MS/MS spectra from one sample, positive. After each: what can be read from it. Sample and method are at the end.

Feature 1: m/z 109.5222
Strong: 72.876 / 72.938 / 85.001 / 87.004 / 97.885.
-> Likely inorganic or metal-containing ion. (p = 0.65). RT 9.7 min.

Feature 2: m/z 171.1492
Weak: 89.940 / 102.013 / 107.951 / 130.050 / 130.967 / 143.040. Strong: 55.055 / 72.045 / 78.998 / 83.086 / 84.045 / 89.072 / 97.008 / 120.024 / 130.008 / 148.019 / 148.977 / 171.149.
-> C9H19N2O+; most likely C9H18N2O as [M+H]+. No structure assigned. (p = 0.79). RT 9.8 min.
Peak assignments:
  55.055 = C4H7+
  72.045 = C3H6NO+
  83.086 = C6H11+
  84.045 = C4H6NO+
  89.072 = C3H9N2O+
  171.149 = precursor
Chance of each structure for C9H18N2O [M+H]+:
  3-Cyclohexyl-1,1-dimethylurea, CN(C)C(=O)NC1CCCCC1: 43%
  none of these: 57%

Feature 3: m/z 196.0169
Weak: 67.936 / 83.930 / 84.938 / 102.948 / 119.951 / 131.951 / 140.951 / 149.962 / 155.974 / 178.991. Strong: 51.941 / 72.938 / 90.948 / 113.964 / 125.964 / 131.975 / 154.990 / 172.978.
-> Likely inorganic or metal-containing ion. (p = 0.80). RT 9.9 min.

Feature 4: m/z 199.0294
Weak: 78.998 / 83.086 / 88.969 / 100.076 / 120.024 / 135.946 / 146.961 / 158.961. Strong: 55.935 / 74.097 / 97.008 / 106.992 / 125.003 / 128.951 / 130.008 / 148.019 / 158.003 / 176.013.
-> No confident formula. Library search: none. RT 9.9 min.

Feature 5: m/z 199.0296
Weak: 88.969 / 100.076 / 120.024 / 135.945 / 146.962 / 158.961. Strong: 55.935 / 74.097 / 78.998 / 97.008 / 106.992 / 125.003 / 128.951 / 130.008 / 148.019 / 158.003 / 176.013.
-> No confident formula. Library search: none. RT 9.5 min.

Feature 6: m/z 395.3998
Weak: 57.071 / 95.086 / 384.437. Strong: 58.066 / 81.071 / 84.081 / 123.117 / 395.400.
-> Likely N-(2,2,6,6-tetramethylpiperidin-4-yl)hexadecanamide, CCCCCCCCCCCCCCCC(=O)NC1CC(C)(C)NC(C)(C)C1 or a close isomer (C25H50N2O, [M+H]+). Likely class: Fatty Acyls. (p = 0.71). RT 9.6 min.
Peak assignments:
  57.071 = C4H9+
  58.066 = C3H8N+
  81.071 = C6H9+
  84.081 = C5H10N+
  95.086 = C7H11+
  123.117 = C9H15+
  395.400 = precursor
Chance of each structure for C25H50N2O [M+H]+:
  N-(2,2,6,6-tetramethylpiperidin-4-yl)hexadecanamide, CCCCCCCCCCCCCCCC(=O)NC1CC(C)(C)NC(C)(C)C1: 71%
  none of these: 29%

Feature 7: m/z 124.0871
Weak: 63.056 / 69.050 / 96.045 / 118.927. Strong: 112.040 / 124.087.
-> Ion formula probably C6H10N3+. RT 9.9 min.

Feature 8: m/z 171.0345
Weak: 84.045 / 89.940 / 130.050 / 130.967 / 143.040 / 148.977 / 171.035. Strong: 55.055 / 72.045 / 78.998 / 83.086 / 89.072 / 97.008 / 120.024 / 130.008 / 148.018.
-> Low-mass fragments fit 84.045 C4H6NO+, 55.055 C4H7+. No confident formula. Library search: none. RT 10.0 min.

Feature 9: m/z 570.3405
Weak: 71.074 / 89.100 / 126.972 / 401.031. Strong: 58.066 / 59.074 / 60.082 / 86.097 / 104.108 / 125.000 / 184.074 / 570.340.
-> Candidate ion formulas, none certain: C26H53NO10P+ 0.53; C31H49NNaO7+ 0.30. Assuming C26H53NO10P+: fragments: 184.074 C5H15NO4P+, 125.000 C2H6O4P+, 104.108 C5H14NO+, 86.097 C5H12N+, 60.082 C3H10N+, 58.066 C3H8N+. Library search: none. RT 9.7 min.

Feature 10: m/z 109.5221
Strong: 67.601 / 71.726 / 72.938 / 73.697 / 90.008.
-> Likely inorganic or metal-containing ion. This scan alone may not settle the call. (p = 0.78). RT 9.5 min.

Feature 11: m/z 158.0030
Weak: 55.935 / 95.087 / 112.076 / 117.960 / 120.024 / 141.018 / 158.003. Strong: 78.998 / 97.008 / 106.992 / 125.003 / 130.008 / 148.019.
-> Mass differences fit CO to 130.008. No confident formula. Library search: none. RT 9.6 min.

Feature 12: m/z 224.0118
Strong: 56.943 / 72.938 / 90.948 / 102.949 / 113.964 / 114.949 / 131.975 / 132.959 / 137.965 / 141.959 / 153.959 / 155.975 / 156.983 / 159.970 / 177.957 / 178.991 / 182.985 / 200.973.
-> Likely inorganic or metal-containing ion. (p = 0.80). RT 9.8 min.

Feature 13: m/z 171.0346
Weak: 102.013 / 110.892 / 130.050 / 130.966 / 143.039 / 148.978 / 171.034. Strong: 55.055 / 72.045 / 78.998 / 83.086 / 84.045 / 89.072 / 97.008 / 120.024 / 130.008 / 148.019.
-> Low-mass fragments fit 84.045 C4H6NO+, 55.055 C4H7+. No confident formula. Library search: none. RT 9.6 min.

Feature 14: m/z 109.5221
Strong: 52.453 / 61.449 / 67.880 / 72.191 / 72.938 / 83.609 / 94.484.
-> Likely inorganic or metal-containing ion. (p = 0.80). RT 9.6 min.

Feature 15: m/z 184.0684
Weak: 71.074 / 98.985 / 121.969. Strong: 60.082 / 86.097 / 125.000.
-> Low-mass fragments fit 60.082 C3H10N+. No confident formula. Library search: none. RT 9.9 min.

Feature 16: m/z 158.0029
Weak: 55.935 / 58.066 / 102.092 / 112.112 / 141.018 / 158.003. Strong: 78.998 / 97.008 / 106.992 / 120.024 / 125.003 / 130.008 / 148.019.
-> Mass differences fit CO to 130.008. No confident formula. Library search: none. RT 10.0 min.

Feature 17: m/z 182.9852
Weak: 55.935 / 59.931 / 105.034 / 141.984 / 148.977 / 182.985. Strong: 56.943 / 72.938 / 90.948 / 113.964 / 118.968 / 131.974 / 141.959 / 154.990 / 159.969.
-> Likely inorganic or metal-containing ion. (p = 0.80). RT 10.0 min.

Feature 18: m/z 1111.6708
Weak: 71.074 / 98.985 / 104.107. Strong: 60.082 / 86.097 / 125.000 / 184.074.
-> Low-mass fragments fit 104.107 C5H14NO+, 86.097 C5H12N+, 60.082 C3H10N+. No confident formula. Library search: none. RT 9.9 min.

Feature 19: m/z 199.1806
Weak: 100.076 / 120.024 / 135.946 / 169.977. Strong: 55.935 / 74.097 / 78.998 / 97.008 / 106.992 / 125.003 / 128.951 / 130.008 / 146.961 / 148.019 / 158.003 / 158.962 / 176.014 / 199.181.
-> Ion formula probably C11H23N2O+. This scan alone may not settle the call. Some main peaks are unassigned, so the spectrum may be mixed. RT 9.8 min.

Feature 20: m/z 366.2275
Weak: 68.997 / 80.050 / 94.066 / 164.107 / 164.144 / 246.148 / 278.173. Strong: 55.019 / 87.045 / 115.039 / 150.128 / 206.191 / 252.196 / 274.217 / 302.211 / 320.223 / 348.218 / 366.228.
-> C20H32NO5+; most likely C20H31NO5 as [M+H]+. No structure assigned. (p = 0.99). RT 9.5 min.
Peak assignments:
  55.019 = C3H3O+
  68.997 = C3HO2+
  80.050 = C5H6N+
  87.045 = C4H7O2+
  94.066 = C6H8N+
  115.039 = C5H7O3+
  150.128 = C10H16N+
  164.107 = C10H14NO+
  164.144 = C11H18N+
  206.191 = C14H24N+
  274.217 = C18H28NO+
  320.223 = C19H30NO3+
  348.218 = C20H30NO4+
  366.228 = precursor

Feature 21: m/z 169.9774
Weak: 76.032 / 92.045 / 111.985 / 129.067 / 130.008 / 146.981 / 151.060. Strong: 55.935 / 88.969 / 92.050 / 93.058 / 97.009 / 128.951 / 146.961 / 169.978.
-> Likely inorganic or metal-containing ion. (p = 0.80). RT 9.6 min.

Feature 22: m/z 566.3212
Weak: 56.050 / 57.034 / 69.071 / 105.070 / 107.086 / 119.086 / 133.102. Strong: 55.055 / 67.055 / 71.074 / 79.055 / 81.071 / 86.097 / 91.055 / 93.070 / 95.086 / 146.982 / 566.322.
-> C28H50NNaO7P+; most likely C28H50NO7P as [M+Na]+. No structure assigned. Likely class: Glycerophospholipids. (p = 0.95). RT 9.9 min.
Peak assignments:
  55.055 = C4H7+
  56.050 = C3H6N+
  57.034 = C3H5O+
  67.055 = C5H7+
  69.071 = C5H9+
  79.055 = C6H7+
  81.071 = C6H9+
  86.097 = C5H12N+
  91.055 = C7H7+
  93.070 = C7H9+
  95.086 = C7H11+
  105.070 = C8H9+
  107.086 = C8H11+
  119.086 = C9H11+
  133.102 = C10H13+
  146.982 = C2H5NaO4P+
  566.322 = precursor

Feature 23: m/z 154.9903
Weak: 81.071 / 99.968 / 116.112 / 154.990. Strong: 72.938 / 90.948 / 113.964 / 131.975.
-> Likely inorganic or metal-containing ion. (p = 0.80). RT 10.0 min.

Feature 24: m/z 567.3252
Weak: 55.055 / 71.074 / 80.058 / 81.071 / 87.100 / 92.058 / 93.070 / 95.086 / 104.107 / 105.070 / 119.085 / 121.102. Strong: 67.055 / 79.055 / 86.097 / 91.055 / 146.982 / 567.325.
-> Tentatively the lipid LPC 20:4 (C28H50NO7P, [M+Na]+). The selected precursor is its M+1 isotope peak. (p = 0.50). RT 9.9 min.

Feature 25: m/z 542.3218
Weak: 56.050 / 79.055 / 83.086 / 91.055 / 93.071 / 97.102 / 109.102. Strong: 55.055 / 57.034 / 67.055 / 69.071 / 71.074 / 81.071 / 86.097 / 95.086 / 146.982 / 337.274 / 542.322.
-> Probably LPC 18:2, C26H50NO7P, as [M+Na]+. (p = 0.84). RT 9.8 min.
Peak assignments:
  55.055 = C4H7+
  56.050 = C3H6N+
  57.034 = C3H5O+
  67.055 = C5H7+
  69.071 = C5H9+
  79.055 = C6H7+
  81.071 = C6H9+
  83.086 = C6H11+
  86.097 = C5H12N+
  91.055 = C7H7+
  93.071 = C7H9+
  95.086 = C7H11+
  97.102 = C7H13+
  109.102 = C8H13+
  146.982 = C2H5NaO4P+
  337.274 = C19H38NaO3+
  542.322 = precursor

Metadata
Sample origin: Mus musculus domesticus
Mass spectrometer: Q Exactive
Study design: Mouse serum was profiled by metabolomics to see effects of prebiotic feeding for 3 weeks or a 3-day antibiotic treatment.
Material: serum
Title: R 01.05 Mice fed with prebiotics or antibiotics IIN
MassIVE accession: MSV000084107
